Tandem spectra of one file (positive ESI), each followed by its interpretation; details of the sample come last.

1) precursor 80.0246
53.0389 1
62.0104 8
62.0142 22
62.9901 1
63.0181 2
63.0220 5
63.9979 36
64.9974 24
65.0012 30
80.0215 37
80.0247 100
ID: Composition C2H7OS+; not identified further. What was isolated is the M+1 isotope of that ion. Retention time: 11.4 min.

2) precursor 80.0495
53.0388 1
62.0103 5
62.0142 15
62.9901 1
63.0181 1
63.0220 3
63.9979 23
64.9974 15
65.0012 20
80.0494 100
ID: Ion formula probably C5H6N+. Retention time: 11.4 min.

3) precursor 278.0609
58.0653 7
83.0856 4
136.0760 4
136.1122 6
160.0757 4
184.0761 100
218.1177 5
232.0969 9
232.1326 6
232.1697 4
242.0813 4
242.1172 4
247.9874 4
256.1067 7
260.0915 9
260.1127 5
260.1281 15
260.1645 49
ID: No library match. No confident formula. Fragments with one fitting formula: 58.0653 C3H8N+. Retention time: 11.5 min.

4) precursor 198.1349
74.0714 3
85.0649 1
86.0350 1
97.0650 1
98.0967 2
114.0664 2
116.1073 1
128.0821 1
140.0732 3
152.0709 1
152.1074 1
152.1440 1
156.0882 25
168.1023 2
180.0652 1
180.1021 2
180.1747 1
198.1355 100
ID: Likely Atrazine-2-hydroxy, CCNc1nc(O)nc(NC(C)C)n1 (C8H15N5O, [M+H]+). Confidence 0.79. Retention time: 11.5 min.
Candidates for C8H15N5O [M+H]+, with the chance of each: Atrazine-2-hydroxy, CCNc1nc(O)nc(NC(C)C)n1 0.79; not listed 0.21
Peak formulas, by exact mass: 198.1355: C8H16N5O+ (precursor); 156.0882: C5H10N5O+ (loss of C3H6); 128.0821: C5H10N3O+ (loss of C3H6N2); 116.1073: C6H14NO+ (loss of C2H2N4); 114.0664: C4H8N3O+ (loss of C4H8N2); 98.0967: C6H12N+; 85.0649: C5H9O+

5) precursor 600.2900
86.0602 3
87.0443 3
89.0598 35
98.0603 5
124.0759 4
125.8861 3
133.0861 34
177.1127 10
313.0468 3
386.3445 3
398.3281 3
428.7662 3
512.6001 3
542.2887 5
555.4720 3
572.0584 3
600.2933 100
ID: [M+NH4]+ of C22H46O15S; best candidate, uncertain: O=S(=O)(O)OCCOCCOCCOCCOCCOCCOCCOCCOCCOCCOCCO. A better scan would help confirm this. Confidence 0.61. Retention time: 12.0 min.
Candidates for C22H46O15S [M+NH4]+, with the chance of each: O=S(=O)(O)OCCOCCOCCOCCOCCOCCOCCOCCOCCOCCOCCO 0.61; not listed 0.39
Peak formulas, by exact mass: 600.2933: C22H50NO15S+ (precursor); 177.1127: C8H17O4+; 133.0861: C6H13O3+; 89.0598: C4H9O2+; 87.0443: C4H7O2+

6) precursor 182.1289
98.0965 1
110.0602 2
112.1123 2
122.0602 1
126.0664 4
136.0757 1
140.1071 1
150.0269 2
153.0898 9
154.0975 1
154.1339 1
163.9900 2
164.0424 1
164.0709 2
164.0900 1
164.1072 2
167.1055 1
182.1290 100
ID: Ion formula probably C9H16N3O+. Confidence 0.76. Retention time: 12.2 min.
Peak formulas, by exact mass: 182.1290: C9H16N3O+ (precursor); 154.1339: C8H16N3+ (loss of CO); 154.0975: C7H12N3O+ (loss of C2H4); 153.0898: C7H11N3O+•; 140.1071: C8H14NO+ (loss of CH2N2); 136.0757: C8H10NO+ (loss of CH6N2); 126.0664: C5H8N3O+ (loss of C4H8); 122.0602: C7H8NO+ (loss of C2H8N2); 112.1123: C7H14N+ (loss of C2H2N2O); 110.0602: C6H8NO+ (loss of C3H8N2); 98.0965: C6H12N+ (loss of C3H4N2O)

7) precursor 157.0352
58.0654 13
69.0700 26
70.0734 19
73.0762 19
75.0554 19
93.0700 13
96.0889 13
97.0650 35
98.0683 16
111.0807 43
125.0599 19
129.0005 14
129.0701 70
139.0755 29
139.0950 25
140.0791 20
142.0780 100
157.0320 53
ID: Ion formula probably C4H13O2S2+. Another ion of the same compound would help confirm this. Retention time: 12.2 min.

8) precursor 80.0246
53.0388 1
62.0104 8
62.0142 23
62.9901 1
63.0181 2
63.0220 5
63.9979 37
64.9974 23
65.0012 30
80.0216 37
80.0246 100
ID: Composition C2H7OS+; not identified further. What was isolated is the M+1 isotope of that ion. Retention time: 12.3 min.

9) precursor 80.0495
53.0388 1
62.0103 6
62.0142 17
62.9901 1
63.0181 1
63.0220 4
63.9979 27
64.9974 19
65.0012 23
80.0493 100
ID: Ion formula probably C5H6N+. Retention time: 12.3 min.

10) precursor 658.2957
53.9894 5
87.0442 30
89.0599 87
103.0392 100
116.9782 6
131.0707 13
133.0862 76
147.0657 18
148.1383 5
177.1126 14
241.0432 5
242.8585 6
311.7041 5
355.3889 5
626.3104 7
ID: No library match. No confident formula. Fragments with one fitting formula: 147.0657 C6H11O4+, 133.0862 C6H13O3+, 131.0707 C6H11O3+, 103.0392 C4H7O3+, 89.0599 C4H9O2+, 87.0442 C4H7O2+. Retention time: 12.3 min.

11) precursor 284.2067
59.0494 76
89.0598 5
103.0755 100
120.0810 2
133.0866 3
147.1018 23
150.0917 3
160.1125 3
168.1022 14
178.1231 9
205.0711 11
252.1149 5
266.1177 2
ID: Likely 2,5,8,11,14,17-Hexaoxaoctadecane, COCCOCCOCCOCCOCCOC (C12H26O6, [M+NH4]+). Confidence 0.84. Retention time: 12.4 min.
Candidates for C12H26O6 [M+NH4]+, with the chance of each: 2,5,8,11,14,17-Hexaoxaoctadecane, COCCOCCOCCOCCOCCOC 0.84; not listed 0.16
Peak formulas, by exact mass: 168.1022: C9H14NO2+; 147.1018: C7H15O3+; 103.0755: C5H11O2+; 89.0598: C4H9O2+; 59.0494: C3H7O+

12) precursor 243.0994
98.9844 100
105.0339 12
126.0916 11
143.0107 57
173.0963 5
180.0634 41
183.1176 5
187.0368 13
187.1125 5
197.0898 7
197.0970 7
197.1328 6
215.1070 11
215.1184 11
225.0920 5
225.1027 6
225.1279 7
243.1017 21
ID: Ion C8H20O6P+, likely [M+H]+ of C8H19O6P; structure open. Class: Organic phosphoric acids and derivatives. Confidence 0.81. Retention time: 12.5 min.
Candidates for C8H19O6P [M+H]+, with the chance of each: bis(2-ethoxyethyl) hydrogen phosphate, CCOCCOP(=O)(O)OCCOCC 0.21; not listed 0.79
Peak formulas, by exact mass: 243.1017: C8H20O6P+ (precursor); 187.0368: C4H12O6P+ (loss of C4H8); 143.0107: C2H8O5P+; 105.0339: C7H5O+; 98.9844: H4O4P+

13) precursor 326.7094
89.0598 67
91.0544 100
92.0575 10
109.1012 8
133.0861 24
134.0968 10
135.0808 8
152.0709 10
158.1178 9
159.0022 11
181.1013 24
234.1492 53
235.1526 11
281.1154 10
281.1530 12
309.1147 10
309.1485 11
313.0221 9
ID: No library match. No confident formula. Fragments with one fitting formula: 109.1012 C8H13+, 91.0544 C7H7+, 89.0598 C4H9O2+. Retention time: 12.7 min.

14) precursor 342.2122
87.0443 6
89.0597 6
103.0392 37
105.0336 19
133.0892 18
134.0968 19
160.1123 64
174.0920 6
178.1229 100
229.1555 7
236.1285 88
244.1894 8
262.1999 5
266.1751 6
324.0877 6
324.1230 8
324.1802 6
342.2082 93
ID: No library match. Ranked ion formulas (unconfirmed): C14H32NO8+, score 0.24. Fragments with one fitting formula: 134.0968 C9H12N+, 103.0392 C4H7O3+, 89.0597 C4H9O2+, 87.0443 C4H7O2+. Retention time: 12.8 min.

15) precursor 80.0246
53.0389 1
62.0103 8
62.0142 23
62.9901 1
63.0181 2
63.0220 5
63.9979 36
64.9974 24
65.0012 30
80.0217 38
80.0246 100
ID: Composition C2H7OS+; not identified further. What was isolated is the M+1 isotope of that ion. Retention time: 12.8 min.

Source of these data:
Acquired on: Q Exactive HF
Method: LC-HRMS Q Exactive HF, positive mode
Extract: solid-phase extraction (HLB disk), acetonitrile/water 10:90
Setting: river, Luxembourg monitoring
Material: river surface water
Dataset: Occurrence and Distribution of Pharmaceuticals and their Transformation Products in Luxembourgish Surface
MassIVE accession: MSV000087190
